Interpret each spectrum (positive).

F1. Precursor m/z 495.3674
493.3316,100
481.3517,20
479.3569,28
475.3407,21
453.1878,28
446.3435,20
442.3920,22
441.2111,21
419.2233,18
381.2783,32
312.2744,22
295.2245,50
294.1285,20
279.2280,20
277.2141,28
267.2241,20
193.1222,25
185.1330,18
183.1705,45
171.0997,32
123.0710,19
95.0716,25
Ion formula C27H52NaO6+; adduct and structure open. This ion alone may not settle the call. RT 5.6 min.

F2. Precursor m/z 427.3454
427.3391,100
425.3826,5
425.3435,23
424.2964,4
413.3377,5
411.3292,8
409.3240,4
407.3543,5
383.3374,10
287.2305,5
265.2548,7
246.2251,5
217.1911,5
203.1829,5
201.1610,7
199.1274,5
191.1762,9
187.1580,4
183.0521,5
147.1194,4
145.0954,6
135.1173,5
Low-mass fragments fit 145.0954 C6H13N2O2+, 135.1173 C10H15+. Formula: undetermined. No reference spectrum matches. RT 5.5 min.

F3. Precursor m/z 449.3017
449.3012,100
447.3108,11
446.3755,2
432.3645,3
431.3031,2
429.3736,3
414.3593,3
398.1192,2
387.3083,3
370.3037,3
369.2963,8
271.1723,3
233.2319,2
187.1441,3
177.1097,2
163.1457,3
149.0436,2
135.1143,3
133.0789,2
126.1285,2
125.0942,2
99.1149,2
Low-mass fragments fit 126.1285 C8H16N+, 99.1149 C7H15+. Formula: undetermined. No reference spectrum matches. RT 5.2 min.

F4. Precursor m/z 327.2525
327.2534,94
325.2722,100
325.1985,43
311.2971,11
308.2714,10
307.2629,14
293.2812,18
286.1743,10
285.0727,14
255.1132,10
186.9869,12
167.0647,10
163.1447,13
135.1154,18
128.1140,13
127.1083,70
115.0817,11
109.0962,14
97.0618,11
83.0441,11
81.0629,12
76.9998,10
Ion formula C19H35O4+; adduct and structure open. This scan alone may not settle the call. Much of the strong signal is not assigned to this ion. RT 5.1 min.

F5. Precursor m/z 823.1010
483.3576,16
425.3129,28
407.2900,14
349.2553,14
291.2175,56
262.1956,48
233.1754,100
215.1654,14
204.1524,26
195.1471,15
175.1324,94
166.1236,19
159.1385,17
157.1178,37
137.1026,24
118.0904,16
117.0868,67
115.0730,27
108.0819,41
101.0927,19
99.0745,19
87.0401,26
Low-mass fragments fit 166.1236 C10H16NO+, 159.1385 C9H19O2+, 108.0819 C7H10N+. Formula: undetermined. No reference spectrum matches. RT 6.5 min.

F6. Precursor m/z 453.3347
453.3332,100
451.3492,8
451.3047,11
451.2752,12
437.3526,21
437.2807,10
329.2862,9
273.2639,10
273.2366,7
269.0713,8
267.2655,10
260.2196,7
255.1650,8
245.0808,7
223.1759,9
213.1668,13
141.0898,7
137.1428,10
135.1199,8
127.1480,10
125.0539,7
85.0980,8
Ion formula probably C30H45O3+. This scan alone may not settle the call. RT 5.4 min.

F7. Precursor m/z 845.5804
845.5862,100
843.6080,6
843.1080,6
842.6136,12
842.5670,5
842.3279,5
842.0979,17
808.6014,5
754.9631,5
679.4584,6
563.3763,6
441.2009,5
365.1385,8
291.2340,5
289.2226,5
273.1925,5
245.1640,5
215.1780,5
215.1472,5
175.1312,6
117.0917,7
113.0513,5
Ion formula probably C48H82N2O8P+. This ion alone may not settle the call. RT 6.6 min.

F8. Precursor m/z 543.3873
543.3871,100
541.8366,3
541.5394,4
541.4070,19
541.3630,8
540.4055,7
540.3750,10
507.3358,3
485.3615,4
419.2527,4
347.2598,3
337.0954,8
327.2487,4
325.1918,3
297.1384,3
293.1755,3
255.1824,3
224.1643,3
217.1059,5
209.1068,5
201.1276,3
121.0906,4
Ion formula probably C28H56NaO8+. This ion alone may not settle the call. RT 5.5 min.

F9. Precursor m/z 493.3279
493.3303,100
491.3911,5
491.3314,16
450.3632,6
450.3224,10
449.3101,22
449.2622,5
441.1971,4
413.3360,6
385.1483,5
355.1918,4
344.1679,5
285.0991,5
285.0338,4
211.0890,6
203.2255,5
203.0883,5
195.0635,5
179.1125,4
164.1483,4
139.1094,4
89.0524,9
Mass differences fit HNCO to 450.3224. Formula: undetermined. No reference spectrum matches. RT 5.3 min.

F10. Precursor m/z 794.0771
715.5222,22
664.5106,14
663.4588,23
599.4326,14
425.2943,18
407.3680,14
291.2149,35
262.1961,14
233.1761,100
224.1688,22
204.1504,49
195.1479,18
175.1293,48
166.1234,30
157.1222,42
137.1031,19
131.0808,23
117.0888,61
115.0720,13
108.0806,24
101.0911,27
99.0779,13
Low-mass fragments fit 166.1234 C10H16NO+, 108.0806 C7H10N+. Formula: undetermined. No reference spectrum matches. RT 6.4 min.

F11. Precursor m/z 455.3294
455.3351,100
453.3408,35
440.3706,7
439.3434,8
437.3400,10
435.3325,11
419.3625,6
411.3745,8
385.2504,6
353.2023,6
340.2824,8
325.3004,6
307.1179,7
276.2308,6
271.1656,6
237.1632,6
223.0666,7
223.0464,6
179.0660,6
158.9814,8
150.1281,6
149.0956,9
Low-mass fragments fit 150.1281 C10H16N+. Formula: undetermined. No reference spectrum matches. RT 5.4 min.

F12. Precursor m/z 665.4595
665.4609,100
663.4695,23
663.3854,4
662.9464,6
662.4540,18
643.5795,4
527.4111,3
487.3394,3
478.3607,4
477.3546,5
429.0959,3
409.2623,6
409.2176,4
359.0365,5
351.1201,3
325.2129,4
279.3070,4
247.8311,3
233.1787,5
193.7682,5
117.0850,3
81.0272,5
Ion formula probably C36H66NaO9+. This ion alone may not settle the call. RT 5.8 min.

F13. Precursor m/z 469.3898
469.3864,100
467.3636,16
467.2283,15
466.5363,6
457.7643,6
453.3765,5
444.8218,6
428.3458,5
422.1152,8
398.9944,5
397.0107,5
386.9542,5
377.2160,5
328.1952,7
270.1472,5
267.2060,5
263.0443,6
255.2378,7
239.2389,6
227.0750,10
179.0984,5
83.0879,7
Ion formula probably C26H54NaO5+. This ion alone may not settle the call. RT 6.1 min.

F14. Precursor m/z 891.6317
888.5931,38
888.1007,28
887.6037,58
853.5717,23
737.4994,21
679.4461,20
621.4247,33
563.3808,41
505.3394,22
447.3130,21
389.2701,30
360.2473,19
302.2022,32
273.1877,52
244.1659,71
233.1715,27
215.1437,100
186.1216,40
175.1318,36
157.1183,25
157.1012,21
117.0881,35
Low-mass fragments fit 157.1012 C12H13+. Formula: undetermined. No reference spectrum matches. RT 6.9 min.

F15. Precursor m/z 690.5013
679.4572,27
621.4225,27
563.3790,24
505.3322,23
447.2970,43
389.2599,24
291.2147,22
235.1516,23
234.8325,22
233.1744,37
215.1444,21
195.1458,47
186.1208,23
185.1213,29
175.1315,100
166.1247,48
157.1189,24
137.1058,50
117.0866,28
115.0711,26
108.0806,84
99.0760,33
Low-mass fragments fit 108.0806 C7H10N+. Formula: undetermined. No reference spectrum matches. RT 6.8 min.

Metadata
Sample origin: Homo sapiens
Mass spectrometer: maXis
Material: skin
Clinical group: healthy
Dataset: DrugMetabolism
